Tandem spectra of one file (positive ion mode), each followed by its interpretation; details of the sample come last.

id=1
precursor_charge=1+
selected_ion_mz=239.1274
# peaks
105.0339 / 1000 "C7H5O+"
163.0753 / 725 "C10H11O2+ loss of C3H8O2"
59.0499 / 675 "C3H7O+"
98.9846 / 162
125.0154 / 134
126.0189 / 128
67.0549 / 124 "C5H7+"
95.0861 / 116 "C7H11+"
81.0703 / 108 "C6H9+"
155.1179 / 94
57.0707 / 89 "C4H9+"
109.1020 / 72 "C8H13+"
69.0709 / 71 "C5H9+"
221.0929 / 66
208.0617 / 62
95.0500 / 62 "C6H7O+"
180.0665 / 61
123.0815 / 61 "C8H11O+"
57.0345 / 59 "C3H5O+"
221.1542 / 55
93.0707 / 51 "C7H9+"
55.0551 / 49 "C4H7+"
79.0552 / 46 "C6H7+"
105.0706 / 44 "C8H9+"
89.0606 / 41 "C4H9O2+"
53.0396 / 39
133.1014 / 39
119.0864 / 38
193.1235 / 38
138.0918 / 38
71.0863 / 36
121.1021 / 36
117.0914 / 34
91.0549 / 33
83.0861 / 33
107.0862 / 32
END
Likely formula C13H18O4 ([M+H]+, ion C13H19O4+). Likely class: Benzene and substituted derivatives. (p = 0.89). It comes off at 2.7 min.

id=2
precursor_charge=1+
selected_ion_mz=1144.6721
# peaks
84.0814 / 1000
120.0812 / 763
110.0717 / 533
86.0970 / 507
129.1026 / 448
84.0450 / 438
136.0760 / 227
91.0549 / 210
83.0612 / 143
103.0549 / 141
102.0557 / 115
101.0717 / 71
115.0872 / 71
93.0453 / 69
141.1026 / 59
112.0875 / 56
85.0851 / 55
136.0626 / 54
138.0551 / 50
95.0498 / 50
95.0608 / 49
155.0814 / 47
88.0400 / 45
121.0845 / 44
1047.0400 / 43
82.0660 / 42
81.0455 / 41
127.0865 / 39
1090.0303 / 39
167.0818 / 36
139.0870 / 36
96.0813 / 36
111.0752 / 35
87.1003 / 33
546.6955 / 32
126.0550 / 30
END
Fragments with one fitting formula: 141.1026 C7H13N2O+, 136.0760 C8H10NO+, 136.0626 C5H6N5+, 129.1026 C6H13N2O+, 120.0812 C8H10N+, 115.0872 C5H11N2O+, 112.0875 C5H10N3+, 110.0717 C5H8N3+, 103.0549 C8H7+, 102.0557 C4H8NO2+, 101.0717 C4H9N2O+, 93.0453 C5H5N2+, 91.0549 C7H7+, 86.0970 C5H12N+, 84.0814 C5H10N+, 84.0450 C4H6NO+, 83.0612 C4H7N2+. Possible markers: 136.0760 (tyrosine immonium), 120.0812 (phenylalanine immonium), 110.0717 (histidine immonium). No confident formula. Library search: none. It comes off at 6.0 min.

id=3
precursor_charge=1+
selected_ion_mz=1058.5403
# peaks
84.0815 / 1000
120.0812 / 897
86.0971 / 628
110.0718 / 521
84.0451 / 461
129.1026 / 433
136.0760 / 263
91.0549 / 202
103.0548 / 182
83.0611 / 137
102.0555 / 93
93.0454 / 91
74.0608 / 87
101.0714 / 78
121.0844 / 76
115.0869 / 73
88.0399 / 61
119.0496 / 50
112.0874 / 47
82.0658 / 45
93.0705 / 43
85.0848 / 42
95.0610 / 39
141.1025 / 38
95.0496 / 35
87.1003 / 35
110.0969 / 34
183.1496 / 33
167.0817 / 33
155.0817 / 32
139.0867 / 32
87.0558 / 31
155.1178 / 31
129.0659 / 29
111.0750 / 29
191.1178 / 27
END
Fragments with one fitting formula: 136.0760 C8H10NO+, 129.1026 C6H13N2O+, 120.0812 C8H10N+, 115.0869 C5H11N2O+, 110.0718 C5H8N3+, 103.0548 C8H7+, 102.0555 C4H8NO2+, 101.0714 C4H9N2O+, 93.0454 C5H5N2+, 91.0549 C7H7+, 88.0399 C3H6NO2+, 86.0971 C5H12N+, 84.0815 C5H10N+, 84.0451 C4H6NO+, 83.0611 C4H7N2+, 74.0608 C3H8NO+. Possible markers: 136.0760 (tyrosine immonium), 120.0812 (phenylalanine immonium), 110.0718 (histidine immonium). No confident formula. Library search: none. It comes off at 2.5 min.

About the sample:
Organism: Mus musculus
MS platform: Q Exactive Plus
Run details: treatment: influenza A virus infection; extract: methanol-water then dichloromethane-methanol; latitude and longitude as deposited: 35.19 N, 97.44 W; method: C8 reverse phase, positive polarity, ddMS2, Q Exactive Plus; health: influenza; material: lung tissue
Study: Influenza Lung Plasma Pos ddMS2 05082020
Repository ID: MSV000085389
